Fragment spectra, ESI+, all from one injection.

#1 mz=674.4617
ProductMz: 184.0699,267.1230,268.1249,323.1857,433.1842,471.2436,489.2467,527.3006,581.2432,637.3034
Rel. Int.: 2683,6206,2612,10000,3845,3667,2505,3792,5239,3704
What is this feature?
Tentative composition C39H64NO8+. (p = 0.58). It comes off at 8.6 min.
Peaks: 267.1230 C14H19O5+ | 323.1857 C18H27O5+ | 433.1842 C23H29O8+ | 489.2467 C27H37O8+
Structure candidates for C39H60O8 [M+NH4]+, most likely first: CC(C)(C)c1cc(CCC(=O)OCC(CO)(CO)COC(=O)CCc2cc(C(C)(C)C)c(O)c(C(C)(C)C)c2)cc(C(C)(C)C)c1O 0.31 | none of these 0.69

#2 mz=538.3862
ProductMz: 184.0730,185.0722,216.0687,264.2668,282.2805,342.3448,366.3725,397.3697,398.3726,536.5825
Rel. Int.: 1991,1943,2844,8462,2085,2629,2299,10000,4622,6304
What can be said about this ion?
Tentative composition C27H57NO7P+. It comes off at 8.8 min.

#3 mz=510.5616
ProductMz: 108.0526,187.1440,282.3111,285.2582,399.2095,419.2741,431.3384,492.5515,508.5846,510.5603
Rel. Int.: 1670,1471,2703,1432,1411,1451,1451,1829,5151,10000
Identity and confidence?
Tentative composition C34H72NO+. Much of the strong signal is not assigned to this ion. It comes off at 8.9 min.

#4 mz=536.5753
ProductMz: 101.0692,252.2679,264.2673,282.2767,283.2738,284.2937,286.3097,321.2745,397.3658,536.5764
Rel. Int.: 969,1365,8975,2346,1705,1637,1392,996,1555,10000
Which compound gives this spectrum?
Tentative composition C36H74NO+. This scan alone may not settle the call. (p = 0.74). It comes off at 9.2 min.
Peaks: 252.2679 C17H34N+ | 264.2673 C18H34N+ | 284.2937 C18H38NO+ | 286.3097 C18H40NO+ | 536.5764 C36H74NO+ (precursor)

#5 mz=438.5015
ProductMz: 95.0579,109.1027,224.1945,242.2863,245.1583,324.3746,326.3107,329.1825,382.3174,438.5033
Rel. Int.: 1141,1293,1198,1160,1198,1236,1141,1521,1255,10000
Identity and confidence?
Tentative composition C30H64N+. This scan alone may not settle the call. Much of the strong signal is not assigned to this ion. It comes off at 9.2 min.

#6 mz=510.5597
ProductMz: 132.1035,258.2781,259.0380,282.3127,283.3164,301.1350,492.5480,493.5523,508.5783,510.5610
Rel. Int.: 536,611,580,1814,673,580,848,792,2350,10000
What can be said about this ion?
Tentative composition C34H72NO+. This scan alone may not settle the call. It comes off at 9.5 min.

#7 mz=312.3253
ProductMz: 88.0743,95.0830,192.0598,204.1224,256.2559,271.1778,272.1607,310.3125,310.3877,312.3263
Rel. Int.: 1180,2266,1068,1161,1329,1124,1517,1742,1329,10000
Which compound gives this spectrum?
Tentative composition C20H42NO+. It comes off at 9.6 min.

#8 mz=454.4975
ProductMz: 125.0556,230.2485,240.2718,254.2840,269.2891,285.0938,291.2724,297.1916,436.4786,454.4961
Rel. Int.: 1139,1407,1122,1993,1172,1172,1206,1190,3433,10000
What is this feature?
Ion formula C30H64NO+; adduct and structure open. This scan alone may not settle the call. Much of the strong signal is not assigned to this ion. It comes off at 9.6 min.

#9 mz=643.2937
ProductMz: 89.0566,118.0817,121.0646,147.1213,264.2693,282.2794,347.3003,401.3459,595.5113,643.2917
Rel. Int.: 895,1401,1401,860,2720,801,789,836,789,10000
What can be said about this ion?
Ion formula C33H50NaO7P2+; adduct and structure open. This ion alone may not settle the call. It comes off at 9.7 min.

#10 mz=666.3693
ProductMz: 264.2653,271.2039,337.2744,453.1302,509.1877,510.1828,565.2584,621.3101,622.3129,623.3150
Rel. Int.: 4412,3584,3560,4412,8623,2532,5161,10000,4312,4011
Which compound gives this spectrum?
Losses from the precursor: C2H7N to 621.3101. It comes off at 9.7 min.

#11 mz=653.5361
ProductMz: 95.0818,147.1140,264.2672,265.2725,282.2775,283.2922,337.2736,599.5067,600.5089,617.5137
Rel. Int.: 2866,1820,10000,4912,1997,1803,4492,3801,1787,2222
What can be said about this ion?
Tentative composition C39H73O7+. This scan alone may not settle the call. Much of the strong signal is not assigned to this ion. It comes off at 9.7 min.

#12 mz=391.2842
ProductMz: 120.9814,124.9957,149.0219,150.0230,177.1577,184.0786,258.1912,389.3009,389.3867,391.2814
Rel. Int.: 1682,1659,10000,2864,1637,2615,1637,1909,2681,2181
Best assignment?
Tentative composition C24H39O4+. Much of the strong signal is not assigned to this ion. It comes off at 9.9 min.

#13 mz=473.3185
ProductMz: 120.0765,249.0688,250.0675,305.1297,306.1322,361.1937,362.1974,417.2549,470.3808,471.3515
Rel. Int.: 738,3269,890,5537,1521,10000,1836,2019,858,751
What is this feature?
Likely formula C29H45O3P ([M+H]+, ion C29H46O3P+). Likely class: Benzene and substituted derivatives. (p = 0.89). It comes off at 9.9 min.
Peaks: 305.1297 C17H22O3P+ | 361.1937 C21H30O3P+ | 417.2549 C25H38O3P+ (C4H8 lost)
Structure candidates for C29H45O3P [M+H]+, most likely first: CC(C)(C)c1ccc(OP(C)(=O)Oc2ccc(C(C)(C)C)cc2C(C)(C)C)c(C(C)(C)C)c1 0.25 | bis(2,4-ditert-butylphenyl) methyl phosphite, COP(Oc1ccc(C(C)(C)C)cc1C(C)(C)C)Oc1ccc(C(C)(C)C)cc1C(C)(C)C 0.14 | Cc1cc(C(C)(C)C)c(OP(O)Oc2ccc(C(C)(C)C)cc2C(C)(C)C)c(C(C)(C)C)c1 0.11 | none of these 0.50

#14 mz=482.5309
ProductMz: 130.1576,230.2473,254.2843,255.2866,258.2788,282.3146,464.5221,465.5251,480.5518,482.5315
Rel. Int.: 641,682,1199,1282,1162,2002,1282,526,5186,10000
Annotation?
Ion formula C32H68NO+; adduct and structure open. This scan alone may not settle the call. It comes off at 10.0 min.

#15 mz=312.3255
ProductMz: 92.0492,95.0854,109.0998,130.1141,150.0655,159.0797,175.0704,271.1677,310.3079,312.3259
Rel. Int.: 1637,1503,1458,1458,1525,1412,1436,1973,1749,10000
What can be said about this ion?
Tentative composition C20H42NO+. This scan alone may not settle the call. Much of the strong signal is not assigned to this ion. It comes off at 10.1 min.

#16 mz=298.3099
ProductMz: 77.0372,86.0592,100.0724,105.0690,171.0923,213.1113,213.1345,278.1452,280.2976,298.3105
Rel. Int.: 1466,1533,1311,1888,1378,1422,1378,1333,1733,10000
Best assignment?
Tentative composition C19H40NO+. Much of the strong signal is not assigned to this ion. It comes off at 10.2 min.

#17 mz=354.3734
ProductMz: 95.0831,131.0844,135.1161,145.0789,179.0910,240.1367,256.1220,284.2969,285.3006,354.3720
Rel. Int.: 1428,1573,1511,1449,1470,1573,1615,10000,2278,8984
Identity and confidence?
Tentative composition C23H48NO+. It comes off at 10.3 min.

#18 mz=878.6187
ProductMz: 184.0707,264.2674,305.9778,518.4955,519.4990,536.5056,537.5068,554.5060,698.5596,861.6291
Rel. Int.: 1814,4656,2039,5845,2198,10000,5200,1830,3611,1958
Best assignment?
No confident match or formula. It comes off at 10.4 min.

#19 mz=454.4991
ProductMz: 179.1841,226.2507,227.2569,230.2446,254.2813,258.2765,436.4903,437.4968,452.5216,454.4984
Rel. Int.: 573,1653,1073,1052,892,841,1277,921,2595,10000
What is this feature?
Ion formula C30H64NO+; adduct and structure open. This scan alone may not settle the call. It comes off at 10.6 min.

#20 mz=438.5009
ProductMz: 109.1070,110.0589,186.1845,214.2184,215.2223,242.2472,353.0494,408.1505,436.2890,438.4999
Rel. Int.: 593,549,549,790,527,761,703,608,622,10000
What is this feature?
Tentative composition C30H64N+. This scan alone may not settle the call. It comes off at 10.7 min.

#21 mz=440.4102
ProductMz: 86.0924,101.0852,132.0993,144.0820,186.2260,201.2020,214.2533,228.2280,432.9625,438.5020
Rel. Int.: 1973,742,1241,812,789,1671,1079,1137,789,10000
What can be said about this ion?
Tentative composition C27H54NO3+. Much of the strong signal is not assigned to this ion. It comes off at 10.7 min.

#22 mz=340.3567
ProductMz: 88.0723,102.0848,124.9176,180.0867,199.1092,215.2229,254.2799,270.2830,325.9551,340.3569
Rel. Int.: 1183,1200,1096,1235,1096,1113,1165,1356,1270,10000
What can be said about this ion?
Tentative composition C22H46NO+. This scan alone may not settle the call. It comes off at 10.8 min.

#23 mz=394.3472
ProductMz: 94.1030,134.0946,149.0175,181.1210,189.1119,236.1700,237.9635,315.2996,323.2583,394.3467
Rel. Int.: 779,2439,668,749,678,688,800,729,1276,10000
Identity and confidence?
Ion formula C28H44N+; adduct and structure open. This scan alone may not settle the call. It comes off at 10.8 min.

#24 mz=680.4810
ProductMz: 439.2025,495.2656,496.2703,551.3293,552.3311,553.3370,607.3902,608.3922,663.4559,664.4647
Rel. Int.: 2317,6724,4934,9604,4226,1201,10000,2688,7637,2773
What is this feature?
[M+NH4]+ of C42H63O4P, probably Tris(2,4-di-tert-butylphenyl)phosphate, CC(C)(C)c1ccc(OP(=O)(Oc2ccc(C(C)(C)C)cc2C(C)(C)C)Oc2ccc(C(C)(C)C)cc2C(C)(C)C)c(C(C)(C)C)c1. Likely class: Organic phosphoric acids and derivatives. (p = 0.82). It comes off at 10.8 min.
Peaks: 439.2025 C26H32O4P+ | 495.2656 C30H40O4P+ | 496.2703 C30H41O4P+• | 551.3293 C34H48O4P+ | 607.3902 C38H56O4P+ (C4H11N lost) | 663.4559 C42H64O4P+ (NH3 lost) | 664.4647 C42H65O4P+•
Structure candidates for C42H63O4P [M+NH4]+, most likely first: Tris(2,4-di-tert-butylphenyl)phosphate, CC(C)(C)c1ccc(OP(=O)(Oc2ccc(C(C)(C)C)cc2C(C)(C)C)Oc2ccc(C(C)(C)C)cc2C(C)(C)C)c(C(C)(C)C)c1 0.82 | none of these 0.18

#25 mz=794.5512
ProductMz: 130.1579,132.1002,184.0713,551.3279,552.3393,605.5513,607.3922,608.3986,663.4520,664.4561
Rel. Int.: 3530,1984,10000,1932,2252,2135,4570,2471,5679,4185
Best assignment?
Low-mass fragments fit 130.1579 C8H20N+. It comes off at 10.8 min.

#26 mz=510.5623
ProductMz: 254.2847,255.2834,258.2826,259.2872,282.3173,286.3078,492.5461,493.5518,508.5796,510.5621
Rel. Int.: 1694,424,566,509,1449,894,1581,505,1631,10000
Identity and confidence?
Tentative composition C34H72NO+. It comes off at 11.0 min.

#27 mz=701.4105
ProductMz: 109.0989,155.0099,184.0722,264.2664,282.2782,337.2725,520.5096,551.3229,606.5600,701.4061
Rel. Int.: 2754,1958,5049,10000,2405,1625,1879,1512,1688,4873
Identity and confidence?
Not annotated. It comes off at 11.1 min.

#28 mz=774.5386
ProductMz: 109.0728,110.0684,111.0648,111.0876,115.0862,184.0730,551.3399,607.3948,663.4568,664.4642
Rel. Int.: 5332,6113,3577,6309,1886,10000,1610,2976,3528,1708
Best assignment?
Tentative composition C43H78NNaO7P+. This ion alone may not settle the call. It comes off at 11.1 min.

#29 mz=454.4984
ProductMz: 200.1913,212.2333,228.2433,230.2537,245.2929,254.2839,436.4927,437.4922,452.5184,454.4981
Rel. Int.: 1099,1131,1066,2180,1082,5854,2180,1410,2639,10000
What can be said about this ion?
Tentative composition C30H64NO+. It comes off at 11.2 min.

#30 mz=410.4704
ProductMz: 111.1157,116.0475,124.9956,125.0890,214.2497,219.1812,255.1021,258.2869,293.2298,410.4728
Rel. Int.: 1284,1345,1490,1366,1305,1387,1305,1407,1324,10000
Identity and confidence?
Tentative composition C28H60N+. This scan alone may not settle the call. Much of the strong signal is not assigned to this ion. It comes off at 11.2 min.

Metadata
Study organism: Pseudomonas aeruginosa group
Instrument: maXis
Run details: health: cystic fibrosis; setting: pH 7; material: sputum culture in artificial CF medium
Dataset: WinCF pH Experiments
